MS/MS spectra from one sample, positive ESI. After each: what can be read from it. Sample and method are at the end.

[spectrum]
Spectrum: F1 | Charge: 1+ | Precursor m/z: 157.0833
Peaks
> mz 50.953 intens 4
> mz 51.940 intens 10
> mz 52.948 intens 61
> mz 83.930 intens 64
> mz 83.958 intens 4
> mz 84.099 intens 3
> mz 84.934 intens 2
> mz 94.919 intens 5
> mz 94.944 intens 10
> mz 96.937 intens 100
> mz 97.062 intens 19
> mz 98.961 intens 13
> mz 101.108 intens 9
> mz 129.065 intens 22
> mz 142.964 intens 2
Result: Reads as inorganic or metal-containing ion.

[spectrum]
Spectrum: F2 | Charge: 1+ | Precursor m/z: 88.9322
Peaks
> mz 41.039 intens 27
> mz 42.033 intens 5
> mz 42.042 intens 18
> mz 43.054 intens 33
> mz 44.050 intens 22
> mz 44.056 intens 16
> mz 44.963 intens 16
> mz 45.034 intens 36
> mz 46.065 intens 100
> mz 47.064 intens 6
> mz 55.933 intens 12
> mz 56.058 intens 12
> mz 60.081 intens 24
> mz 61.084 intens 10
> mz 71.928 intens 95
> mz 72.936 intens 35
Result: Reads as iron adduct ion (FeHO2+).

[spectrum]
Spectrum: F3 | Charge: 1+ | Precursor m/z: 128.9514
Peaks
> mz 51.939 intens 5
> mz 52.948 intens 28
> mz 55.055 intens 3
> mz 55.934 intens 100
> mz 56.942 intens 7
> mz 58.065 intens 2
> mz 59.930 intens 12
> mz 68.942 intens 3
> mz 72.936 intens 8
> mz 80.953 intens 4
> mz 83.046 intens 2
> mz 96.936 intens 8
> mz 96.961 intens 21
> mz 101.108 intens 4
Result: Reads as inorganic or metal-containing ion.

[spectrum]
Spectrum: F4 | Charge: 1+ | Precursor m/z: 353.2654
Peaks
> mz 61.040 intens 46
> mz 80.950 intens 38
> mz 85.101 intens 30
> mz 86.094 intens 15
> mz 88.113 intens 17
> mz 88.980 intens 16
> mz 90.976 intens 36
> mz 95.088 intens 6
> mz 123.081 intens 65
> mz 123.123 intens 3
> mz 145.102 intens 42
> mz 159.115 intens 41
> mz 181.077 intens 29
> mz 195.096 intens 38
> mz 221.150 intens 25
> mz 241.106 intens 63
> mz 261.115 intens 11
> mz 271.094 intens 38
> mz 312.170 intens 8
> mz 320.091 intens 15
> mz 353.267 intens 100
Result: Fragments with one fitting formula: 123.081 C8H11O+, 85.101 C6H13+. Formula: undetermined. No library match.

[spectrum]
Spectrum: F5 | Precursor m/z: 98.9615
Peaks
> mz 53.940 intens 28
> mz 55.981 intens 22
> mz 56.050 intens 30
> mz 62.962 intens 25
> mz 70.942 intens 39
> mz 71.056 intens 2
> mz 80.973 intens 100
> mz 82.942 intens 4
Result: Reads as inorganic or metal-containing ion.

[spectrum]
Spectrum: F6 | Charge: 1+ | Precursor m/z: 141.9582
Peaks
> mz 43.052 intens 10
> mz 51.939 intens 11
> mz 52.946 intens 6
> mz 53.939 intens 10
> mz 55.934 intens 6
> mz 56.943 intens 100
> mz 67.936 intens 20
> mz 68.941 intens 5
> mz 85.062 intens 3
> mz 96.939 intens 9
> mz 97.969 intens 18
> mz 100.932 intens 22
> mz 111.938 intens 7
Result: Reads as inorganic or metal-containing ion.

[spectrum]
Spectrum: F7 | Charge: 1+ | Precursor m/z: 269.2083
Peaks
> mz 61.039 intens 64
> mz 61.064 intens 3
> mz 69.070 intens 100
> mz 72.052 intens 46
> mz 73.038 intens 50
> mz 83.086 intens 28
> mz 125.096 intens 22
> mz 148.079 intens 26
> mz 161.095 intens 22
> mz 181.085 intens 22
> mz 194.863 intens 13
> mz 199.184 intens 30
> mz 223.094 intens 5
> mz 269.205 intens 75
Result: Fragments with one fitting formula: 69.070 C5H9+. Formula: undetermined. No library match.

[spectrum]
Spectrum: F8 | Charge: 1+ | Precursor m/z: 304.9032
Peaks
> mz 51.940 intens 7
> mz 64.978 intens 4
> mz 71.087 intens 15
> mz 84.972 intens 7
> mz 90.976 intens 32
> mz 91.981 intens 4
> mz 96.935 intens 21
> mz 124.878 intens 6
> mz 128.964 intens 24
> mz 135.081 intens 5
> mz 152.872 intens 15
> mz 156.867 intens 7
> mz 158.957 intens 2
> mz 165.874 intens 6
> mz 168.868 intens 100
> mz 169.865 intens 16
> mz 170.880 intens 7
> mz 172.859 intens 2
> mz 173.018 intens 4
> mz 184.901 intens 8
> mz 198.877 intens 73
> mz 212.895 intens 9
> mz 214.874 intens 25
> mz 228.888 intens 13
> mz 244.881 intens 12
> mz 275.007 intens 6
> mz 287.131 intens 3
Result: Reads as inorganic or metal-containing ion.

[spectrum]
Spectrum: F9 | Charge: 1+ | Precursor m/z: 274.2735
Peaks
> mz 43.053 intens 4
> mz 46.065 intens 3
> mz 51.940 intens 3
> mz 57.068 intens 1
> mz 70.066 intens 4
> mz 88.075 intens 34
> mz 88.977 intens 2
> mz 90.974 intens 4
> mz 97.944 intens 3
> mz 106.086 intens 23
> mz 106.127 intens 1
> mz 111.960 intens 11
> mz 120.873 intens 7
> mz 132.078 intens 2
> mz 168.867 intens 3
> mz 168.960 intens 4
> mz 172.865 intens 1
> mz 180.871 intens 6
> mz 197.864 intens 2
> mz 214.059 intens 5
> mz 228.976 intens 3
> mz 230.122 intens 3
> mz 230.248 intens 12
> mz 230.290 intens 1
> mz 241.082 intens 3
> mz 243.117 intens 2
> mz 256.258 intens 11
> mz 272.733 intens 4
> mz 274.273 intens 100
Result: [M+H]+ of C16H35NO2; a weak lead is Lauryldiethanolamine, CCCCCCCCCCCCN(CCO)CCO or something close to it.
Ranked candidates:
Lauryldiethanolamine, CCCCCCCCCCCCN(CCO)CCO as [M+H]+ (0.56)
Palmitic acid, CCCCCCCCCCCCCCCC(=O)O as [M+NH4]+ (0.32)
not listed (0.12)
Fragment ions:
43.053 C3H7+
46.065 C2H8N+
70.066 C4H8N+
88.075 C4H10NO+
106.086 C4H12NO2+
230.248 C14H32NO+
274.273 precursor

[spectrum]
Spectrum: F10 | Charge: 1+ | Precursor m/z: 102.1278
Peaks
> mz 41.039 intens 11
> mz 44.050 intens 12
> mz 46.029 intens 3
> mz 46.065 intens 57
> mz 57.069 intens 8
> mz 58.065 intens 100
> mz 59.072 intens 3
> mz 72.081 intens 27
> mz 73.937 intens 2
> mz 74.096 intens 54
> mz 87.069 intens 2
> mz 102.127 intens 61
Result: Likely Triethylamine, CCN(CC)CC (C6H15N, [M+H]+). Class: Organonitrogen compounds.
Ranked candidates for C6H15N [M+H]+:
Triethylamine, CCN(CC)CC (0.80)
not listed (0.20)
Fragment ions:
41.039 C3H5+
44.050 C2H6N+
46.065 C2H8N+
57.069 C4H9+
58.065 C3H8N+
72.081 C4H10N+
74.096 C4H12N+
102.127 precursor

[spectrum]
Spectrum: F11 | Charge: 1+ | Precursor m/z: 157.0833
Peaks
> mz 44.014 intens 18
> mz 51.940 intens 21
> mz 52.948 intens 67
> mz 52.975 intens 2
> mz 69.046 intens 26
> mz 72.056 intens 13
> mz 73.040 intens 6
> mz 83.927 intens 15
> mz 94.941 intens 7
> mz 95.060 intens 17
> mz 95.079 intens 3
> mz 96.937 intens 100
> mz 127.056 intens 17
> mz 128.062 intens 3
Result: Reads as inorganic or metal-containing ion.

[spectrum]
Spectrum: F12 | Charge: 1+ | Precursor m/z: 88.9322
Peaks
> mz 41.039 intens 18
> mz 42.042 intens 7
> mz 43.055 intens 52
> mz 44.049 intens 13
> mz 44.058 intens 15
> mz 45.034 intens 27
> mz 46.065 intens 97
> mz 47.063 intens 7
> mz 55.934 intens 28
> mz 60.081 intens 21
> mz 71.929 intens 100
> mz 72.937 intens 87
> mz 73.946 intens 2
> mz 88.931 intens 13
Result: Reads as iron adduct ion (FeHO2+).

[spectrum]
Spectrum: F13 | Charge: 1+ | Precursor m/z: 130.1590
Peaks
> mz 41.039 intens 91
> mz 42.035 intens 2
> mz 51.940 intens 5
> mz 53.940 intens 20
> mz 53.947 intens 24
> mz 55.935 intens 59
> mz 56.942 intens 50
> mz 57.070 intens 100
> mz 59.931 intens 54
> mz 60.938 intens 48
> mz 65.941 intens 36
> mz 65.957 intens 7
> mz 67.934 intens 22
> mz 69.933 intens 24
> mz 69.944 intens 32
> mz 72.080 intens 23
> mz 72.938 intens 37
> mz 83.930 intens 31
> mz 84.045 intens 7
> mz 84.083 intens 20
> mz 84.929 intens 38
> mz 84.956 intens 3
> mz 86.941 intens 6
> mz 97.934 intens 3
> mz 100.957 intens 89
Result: The ion is C8H20N+. Some main peaks are unassigned, so the spectrum may be mixed.

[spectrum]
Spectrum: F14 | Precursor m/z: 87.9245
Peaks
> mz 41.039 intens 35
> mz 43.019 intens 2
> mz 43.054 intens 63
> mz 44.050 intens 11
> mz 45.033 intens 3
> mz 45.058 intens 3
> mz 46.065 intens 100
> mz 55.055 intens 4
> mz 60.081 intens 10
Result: Formula: undetermined. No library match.

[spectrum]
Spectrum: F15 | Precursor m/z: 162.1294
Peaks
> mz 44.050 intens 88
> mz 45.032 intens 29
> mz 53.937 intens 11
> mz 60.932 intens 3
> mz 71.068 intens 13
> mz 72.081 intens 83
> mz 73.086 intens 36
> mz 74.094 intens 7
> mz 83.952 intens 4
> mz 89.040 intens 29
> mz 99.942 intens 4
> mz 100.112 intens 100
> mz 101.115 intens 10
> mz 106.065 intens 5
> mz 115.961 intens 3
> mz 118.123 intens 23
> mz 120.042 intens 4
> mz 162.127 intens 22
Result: Fragments with one fitting formula: 100.112 C6H14N+. Formula: undetermined. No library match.

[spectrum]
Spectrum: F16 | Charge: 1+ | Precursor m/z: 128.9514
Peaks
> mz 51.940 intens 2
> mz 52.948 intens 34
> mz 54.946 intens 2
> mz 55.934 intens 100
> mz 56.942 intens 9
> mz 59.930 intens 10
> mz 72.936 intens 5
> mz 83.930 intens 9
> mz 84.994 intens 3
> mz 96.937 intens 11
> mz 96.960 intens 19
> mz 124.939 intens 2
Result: Reads as inorganic or metal-containing ion.

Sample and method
Species: Homo sapiens
Mass spectrometer: 6545 Q-TOF LC/MS
Data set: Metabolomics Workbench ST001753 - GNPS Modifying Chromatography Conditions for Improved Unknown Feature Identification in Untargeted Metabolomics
